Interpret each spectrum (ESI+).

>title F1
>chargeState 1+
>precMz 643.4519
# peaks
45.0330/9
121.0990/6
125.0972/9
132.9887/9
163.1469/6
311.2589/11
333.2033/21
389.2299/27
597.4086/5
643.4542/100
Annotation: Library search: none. Ranked ion formulas (unconfirmed): C34H63N2O9+ 0.09. Losses from the precursor: C2H6O to 597.4086. Low-mass fragments fit 45.0330 C2H5O+. Elutes at 376 s.

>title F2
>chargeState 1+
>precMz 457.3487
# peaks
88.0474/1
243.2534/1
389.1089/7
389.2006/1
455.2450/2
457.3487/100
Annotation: Ion formula probably C24H50NaO6+. This scan alone may not settle the call. Elutes at 419 s.

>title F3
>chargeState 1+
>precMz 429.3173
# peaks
67.7334/5
97.1014/100 = C7H13+
97.1345/12
97.1661/8
165.3280/8
429.3200/27 = precursor
Annotation: Ion formula probably C22H46NaO6+. This scan alone may not settle the call. Elutes at 415 s.

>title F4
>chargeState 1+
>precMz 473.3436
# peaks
227.2471/2
227.2644/1
329.1927/19 = C15H30NaO6+
329.2892/2
473.3445/100 = precursor
Annotation: C24H50NaO7+; most likely C24H50O7 as [M+Na]+. No structure assigned. Class: Organooxygen compounds. This scan alone may not settle the call. Elutes at 489 s.
Possible structures for C24H50O7 [M+Na]+ (probability): Hexaethylene glycol monododecyl ether, CCCCCCCCCCCCOCCOCCOCCOCCOCCOCCO, p=38%; other, p=62%

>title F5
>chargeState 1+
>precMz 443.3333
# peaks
43.0537/26 = C3H7+
97.1021/38 = C7H13+
175.8506/14
181.8846/7
440.7236/1
441.7851/3
443.3332/100 = precursor
Annotation: Ion formula probably C23H48NaO6+. This scan alone may not settle the call. Elutes at 406 s.
Possible structures for C23H48O6 [M+Na]+ (probability): 2-[2-[2-[2-(2-tridecoxyethoxy)ethoxy]ethoxy]ethoxy]ethanol, CCCCCCCCCCCCCOCCOCCOCCOCCOCCO, p=19%; other, p=81%

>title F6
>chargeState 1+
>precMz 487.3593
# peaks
45.0343/2 = C2H5O+
60.0436/5
305.1561/13 = C12H26NaO7+
346.2947/1
487.3589/100 = precursor
Annotation: C25H52NaO7+; most likely C25H52O7 as [M+Na]+. No structure assigned. This scan alone may not settle the call. Elutes at 396 s.
Possible structures for C25H52O7 [M+Na]+ (probability): CCCCCCCCCCCCCOCCOCCOCCOCCOCCOCCO, p=38%; CC(C)CCCCCCCCCCOCCOCCOCCOCCOCCOCCO, p=4%; other, p=58%

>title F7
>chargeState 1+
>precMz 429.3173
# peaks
43.0161/20
43.0509/2
55.0165/27 = CH4NaO+
57.0688/19 = C4H9+
165.0890/6
261.1285/9 = C10H22NaO6+
261.1633/1
262.2986/6
271.1550/17
429.3166/100 = precursor
Annotation: Ion formula probably C22H46NaO6+. This scan alone may not settle the call. Elutes at 382 s.

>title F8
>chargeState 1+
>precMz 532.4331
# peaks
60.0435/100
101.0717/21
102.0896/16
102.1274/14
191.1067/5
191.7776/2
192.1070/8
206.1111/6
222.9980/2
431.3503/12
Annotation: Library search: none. No confident formula. Low-mass fragments fit 102.1274 C6H16N+, 101.0717 C4H9N2O+, 60.0435 C2H6NO+. Elutes at 423 s.

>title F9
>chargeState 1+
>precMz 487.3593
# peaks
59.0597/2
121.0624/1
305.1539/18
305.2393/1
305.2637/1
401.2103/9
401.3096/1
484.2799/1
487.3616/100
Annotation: Ion formula probably C25H52NaO7+. This scan alone may not settle the call. Elutes at 444 s.

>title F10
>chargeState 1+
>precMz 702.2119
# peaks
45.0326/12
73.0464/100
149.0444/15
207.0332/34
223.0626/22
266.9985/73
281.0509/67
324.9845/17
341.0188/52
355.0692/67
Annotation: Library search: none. No confident formula. Low-mass fragments fit 45.0326 C2H5O+. Elutes at 392 s.

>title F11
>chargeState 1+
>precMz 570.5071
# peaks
45.0325/20 = C2H5O+
60.0442/40 = C2H6NO+
89.0594/11
133.0843/11
280.2629/24 = C18H34NO+
298.2741/11 = C18H36NO2+
371.2253/20
534.4855/19 = C34H64NO3+ loss of 2 H2O
552.4988/100 = C34H66NO4+ loss of H2O
570.5078/21 = precursor
Annotation: Tentatively the lipid Cer 34:1;O4 (C34H67NO5, [M+H]+). Elutes at 404 s.

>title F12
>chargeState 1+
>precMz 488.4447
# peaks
60.0442/17 = C2H6NO+
121.0636/54 = C8H9O+
121.9042/5
121.9319/7
138.0915/92 = C8H12NO+
138.1269/6 = C9H16N+
138.1467/7
176.0689/9
482.1276/6
488.4472/100 = precursor
Annotation: [M+H]+ of C32H57NO2; a weak lead is N-Tetracosanoyltyramine, CCCCCCCCCCCCCCCCCCCCCCCC(=O)NCCc1ccc(O)cc1 or something close to it. Elutes at 441 s.
Possible structures for C32H57NO2 [M+H]+ (probability): N-Tetracosanoyltyramine, CCCCCCCCCCCCCCCCCCCCCCCC(=O)NCCc1ccc(O)cc1, p=57%; other, p=43%

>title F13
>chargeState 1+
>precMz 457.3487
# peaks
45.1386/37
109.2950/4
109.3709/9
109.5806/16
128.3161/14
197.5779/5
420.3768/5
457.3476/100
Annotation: Ion formula probably C24H50NaO6+. This scan alone may not settle the call. Elutes at 461 s.

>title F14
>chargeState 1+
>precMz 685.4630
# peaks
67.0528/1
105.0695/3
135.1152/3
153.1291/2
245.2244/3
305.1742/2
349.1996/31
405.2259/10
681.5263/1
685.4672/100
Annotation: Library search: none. Ranked ion formulas (unconfirmed): C39H66NaO8+ 0.16. Low-mass fragments fit 105.0695 C8H9+. Elutes at 383 s.

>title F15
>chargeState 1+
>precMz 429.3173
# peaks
165.0910/2 = C10H13O2+
303.6696/1
429.3190/100 = precursor
Annotation: Ion formula probably C22H46NaO6+. This scan alone may not settle the call. Elutes at 417 s.

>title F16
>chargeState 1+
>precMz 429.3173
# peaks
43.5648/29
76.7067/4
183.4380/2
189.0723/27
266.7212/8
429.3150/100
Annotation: Ion formula probably C22H46NaO6+. This scan alone may not settle the call. Elutes at 471 s.

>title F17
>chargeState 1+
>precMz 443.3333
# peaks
59.9321/7
64.9778/10
261.1309/37 = C10H22NaO6+
261.1913/2
443.3335/100 = precursor
Annotation: Ion formula probably C23H48NaO6+. Class: Organooxygen compounds. Elutes at 446 s.
Possible structures for C23H48O6 [M+Na]+ (probability): 2-[2-[2-[2-(2-tridecoxyethoxy)ethoxy]ethoxy]ethoxy]ethanol, CCCCCCCCCCCCCOCCOCCOCCOCCOCCO, p=26%; other, p=74%

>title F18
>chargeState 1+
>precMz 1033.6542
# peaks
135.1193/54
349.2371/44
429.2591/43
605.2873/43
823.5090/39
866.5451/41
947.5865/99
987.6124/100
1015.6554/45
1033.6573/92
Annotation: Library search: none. No confident formula. Losses from the precursor: C2H6O to 987.6124. Elutes at 416 s.

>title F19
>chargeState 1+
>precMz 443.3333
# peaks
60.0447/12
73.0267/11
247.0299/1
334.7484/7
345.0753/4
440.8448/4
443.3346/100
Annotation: Ion formula probably C23H48NaO6+. This scan alone may not settle the call. Elutes at 509 s.

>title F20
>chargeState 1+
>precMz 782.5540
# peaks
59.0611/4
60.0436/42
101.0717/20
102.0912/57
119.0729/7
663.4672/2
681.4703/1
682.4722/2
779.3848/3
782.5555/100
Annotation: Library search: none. No confident formula. Low-mass fragments fit 101.0717 C4H9N2O+, 60.0436 C2H6NO+, 59.0611 C2H7N2+. Elutes at 432 s.

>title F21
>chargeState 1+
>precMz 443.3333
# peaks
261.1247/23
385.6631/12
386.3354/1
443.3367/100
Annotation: Ion formula probably C23H48NaO6+. This scan alone may not settle the call. Elutes at 484 s.

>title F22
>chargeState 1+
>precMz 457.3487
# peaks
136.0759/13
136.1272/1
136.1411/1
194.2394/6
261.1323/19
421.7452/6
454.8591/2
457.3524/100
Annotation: Ion formula probably C24H50NaO6+. This scan alone may not settle the call. Elutes at 373 s.

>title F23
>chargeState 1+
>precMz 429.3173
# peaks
81.0686/54 = C6H9+
391.7739/8
429.3162/100 = precursor
Annotation: Ion formula probably C22H46NaO6+. This scan alone may not settle the call. Elutes at 502 s.

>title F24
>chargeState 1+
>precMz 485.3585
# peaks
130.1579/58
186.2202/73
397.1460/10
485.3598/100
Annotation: Ion formula probably C29H50NaO4+. This ion alone may not settle the call. Some main peaks are unassigned, so the spectrum may be mixed. Elutes at 379 s.

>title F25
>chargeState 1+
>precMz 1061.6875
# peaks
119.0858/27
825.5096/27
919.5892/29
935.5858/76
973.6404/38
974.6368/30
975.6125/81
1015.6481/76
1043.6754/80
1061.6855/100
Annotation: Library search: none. No confident formula. Losses from the precursor: H2O to 1043.6754, C2H6O to 1015.6481. Low-mass fragments fit 119.0858 C9H11+. Elutes at 435 s.

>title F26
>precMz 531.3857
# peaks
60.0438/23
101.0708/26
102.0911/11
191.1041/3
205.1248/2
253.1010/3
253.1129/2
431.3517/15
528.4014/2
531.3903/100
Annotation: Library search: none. No confident formula. Low-mass fragments fit 101.0708 C4H9N2O+, 60.0438 C2H6NO+. Elutes at 421 s.

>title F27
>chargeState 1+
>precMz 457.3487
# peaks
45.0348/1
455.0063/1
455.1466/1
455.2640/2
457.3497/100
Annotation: Composition C24H50NaO6+; not identified further. This scan alone may not settle the call. Elutes at 456 s.

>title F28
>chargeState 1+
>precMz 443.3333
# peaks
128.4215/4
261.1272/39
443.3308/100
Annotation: Ion formula probably C23H48NaO6+. This scan alone may not settle the call. Elutes at 432 s.

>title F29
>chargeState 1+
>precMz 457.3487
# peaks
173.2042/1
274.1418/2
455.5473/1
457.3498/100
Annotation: Ion formula probably C24H50NaO6+. This scan alone may not settle the call. Elutes at 519 s.

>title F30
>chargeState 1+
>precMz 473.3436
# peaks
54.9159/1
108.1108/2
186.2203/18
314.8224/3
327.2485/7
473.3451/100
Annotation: Ion formula probably C24H50NaO7+. This scan alone may not settle the call. Elutes at 451 s.

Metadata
Organism: Thapsia garganica
Preparation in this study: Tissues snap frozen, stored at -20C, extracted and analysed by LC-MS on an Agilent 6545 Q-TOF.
Data set: Thapsia Chemical Defense
Tags: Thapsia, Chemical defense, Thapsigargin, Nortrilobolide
